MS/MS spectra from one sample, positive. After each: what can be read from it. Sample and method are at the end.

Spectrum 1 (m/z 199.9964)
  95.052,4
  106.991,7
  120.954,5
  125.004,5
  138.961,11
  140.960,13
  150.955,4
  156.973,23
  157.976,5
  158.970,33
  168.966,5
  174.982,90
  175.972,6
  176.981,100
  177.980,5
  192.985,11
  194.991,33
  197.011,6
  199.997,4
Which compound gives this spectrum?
Likely inorganic or metal-containing ion. Estimated probability 0.80. RT = 0.8 min

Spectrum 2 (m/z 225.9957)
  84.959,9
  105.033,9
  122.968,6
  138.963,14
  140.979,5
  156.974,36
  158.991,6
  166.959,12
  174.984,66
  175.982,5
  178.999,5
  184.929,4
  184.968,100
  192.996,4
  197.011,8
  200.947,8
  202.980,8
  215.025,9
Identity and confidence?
Likely inorganic or metal-containing ion. Estimated probability 0.80. RT = 0.8 min

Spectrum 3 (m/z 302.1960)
  81.071,13 = C6H9+
  84.082,10 = C5H10N+
  102.092,100 = C5H12NO+
  103.094,5
  123.116,40 = C9H15+ loss of C6H13NO5
  128.108,10 = C7H14NO+ loss of C8H14O4
  212.919,4
  230.930,5
  248.940,8
  266.949,6
  302.196,19 = C15H28NO5+ (precursor)
What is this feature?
[M+H]+ of C15H27NO5; best candidate, uncertain: CC1(C)CC(OC(=O)CCC(=O)O)CC(C)(C)N1CCO. Estimated probability 0.64. RT = 0.8 min.
Chance of each structure for C15H27NO5 [M+H]+: CC1(C)CC(OC(=O)CCC(=O)O)CC(C)(C)N1CCO: 0.64 | CC1(C)CC(O)CC(C)(C)N1CCOC(=O)CCC(=O)O: 0.05 | CCON1C(C)(C)CC(OC(=O)CCC(=O)O)CC1(C)C: 0.04 | CC(O)N1C(C)(C)CC(OC(=O)CCC(=O)O)CC1(C)C: 0.03 | other: 0.24

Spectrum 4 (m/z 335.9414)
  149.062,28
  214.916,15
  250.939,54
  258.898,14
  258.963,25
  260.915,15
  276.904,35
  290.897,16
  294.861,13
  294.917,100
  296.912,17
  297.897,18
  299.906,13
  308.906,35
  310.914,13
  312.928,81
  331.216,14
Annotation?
Likely inorganic or metal-containing ion. Estimated probability 0.80. RT = 0.9 min

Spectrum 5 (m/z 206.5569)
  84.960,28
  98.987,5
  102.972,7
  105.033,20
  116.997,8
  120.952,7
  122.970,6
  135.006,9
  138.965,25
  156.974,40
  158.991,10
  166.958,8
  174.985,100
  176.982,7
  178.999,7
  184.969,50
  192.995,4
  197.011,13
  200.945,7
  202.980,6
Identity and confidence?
Likely inorganic or metal-containing ion. Estimated probability 0.80. RT = 1.0 min

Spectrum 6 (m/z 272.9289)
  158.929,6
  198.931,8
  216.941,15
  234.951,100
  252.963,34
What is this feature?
Likely inorganic or metal-containing ion. Estimated probability 0.80. RT = 1.0 min

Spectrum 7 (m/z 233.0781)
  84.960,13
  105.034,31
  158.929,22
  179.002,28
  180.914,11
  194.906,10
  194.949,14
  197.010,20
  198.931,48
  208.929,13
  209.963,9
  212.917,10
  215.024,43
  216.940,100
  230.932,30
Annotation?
Likely inorganic or metal-containing ion. A better scan would help confirm this. Estimated probability 0.78. RT = 1.1 min

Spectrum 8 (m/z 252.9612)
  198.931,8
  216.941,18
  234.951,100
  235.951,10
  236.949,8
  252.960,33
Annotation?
Likely inorganic or metal-containing ion. Estimated probability 0.80. RT = 1.1 min

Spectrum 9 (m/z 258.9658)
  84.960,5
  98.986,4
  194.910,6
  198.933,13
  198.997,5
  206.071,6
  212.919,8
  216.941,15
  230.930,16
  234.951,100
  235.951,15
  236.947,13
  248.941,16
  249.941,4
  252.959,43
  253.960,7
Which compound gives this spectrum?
Likely inorganic or metal-containing ion. Estimated probability 0.80. RT = 1.1 min

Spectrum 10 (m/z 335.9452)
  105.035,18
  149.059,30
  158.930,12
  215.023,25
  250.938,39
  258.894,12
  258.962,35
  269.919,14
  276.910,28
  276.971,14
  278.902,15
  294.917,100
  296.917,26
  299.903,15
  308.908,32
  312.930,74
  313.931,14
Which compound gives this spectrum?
Likely inorganic or metal-containing ion. A better scan would help confirm this. Estimated probability 0.77. RT = 1.1 min

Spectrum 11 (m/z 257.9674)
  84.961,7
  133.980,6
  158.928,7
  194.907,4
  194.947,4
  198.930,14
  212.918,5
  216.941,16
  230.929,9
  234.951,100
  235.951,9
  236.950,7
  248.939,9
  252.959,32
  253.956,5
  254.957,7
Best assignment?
Likely inorganic or metal-containing ion. Estimated probability 0.80. RT = 1.1 min

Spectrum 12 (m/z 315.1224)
  105.034,38 = C7H5O+ benzoyl
  149.060,100 = C9H9O2+ (piece *CCOC(=O)c1ccccc1)
  150.063,10
  216.124,12
  294.919,11
  312.930,5
Which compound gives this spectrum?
Likely Diethylene glycol dibenzoate, O=C(OCCOCCOC(=O)c1ccccc1)c1ccccc1 (C18H18O5, [M+H]+). A better scan would help confirm this. Estimated probability 0.87. RT = 1.2 min.
Chance of each structure for C18H18O5 [M+H]+: Diethylene glycol dibenzoate, O=C(OCCOCCOC(=O)c1ccccc1)c1ccccc1: 0.87 | other: 0.13

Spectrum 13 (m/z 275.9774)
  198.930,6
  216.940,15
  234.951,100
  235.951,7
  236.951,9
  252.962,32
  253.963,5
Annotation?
Likely inorganic or metal-containing ion. Estimated probability 0.80. RT = 1.3 min

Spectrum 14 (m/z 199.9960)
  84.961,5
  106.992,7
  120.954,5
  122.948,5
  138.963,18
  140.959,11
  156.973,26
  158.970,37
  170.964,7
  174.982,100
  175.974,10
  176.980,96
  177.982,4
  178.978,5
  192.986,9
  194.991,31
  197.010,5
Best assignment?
Likely inorganic or metal-containing ion. Estimated probability 0.80. RT = 1.3 min

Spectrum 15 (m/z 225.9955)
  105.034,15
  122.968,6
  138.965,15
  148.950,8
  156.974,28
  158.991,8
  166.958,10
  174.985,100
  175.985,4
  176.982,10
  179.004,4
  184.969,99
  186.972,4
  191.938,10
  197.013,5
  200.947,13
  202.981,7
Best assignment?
Likely inorganic or metal-containing ion. Estimated probability 0.80. RT = 1.3 min

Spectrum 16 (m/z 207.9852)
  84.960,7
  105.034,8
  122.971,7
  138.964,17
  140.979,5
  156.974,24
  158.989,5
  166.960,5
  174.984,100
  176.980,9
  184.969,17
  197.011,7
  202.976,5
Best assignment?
Likely inorganic or metal-containing ion. Estimated probability 0.80. RT = 1.3 min

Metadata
Instrument: impact
Study design: Fecal metabolomics of children and adolescents with type 1 diabetes compared with healthy controls. Stool extracts were analysed by untargeted LC-MS/MS, with solvent, resuspension and no-injection blanks and standard mixes as controls.
This injection: method: C18 reverse phase, positive ESI, Bruker Maxis Impact; run type: blank
Title: SEED Grants - - Fecal
Accession: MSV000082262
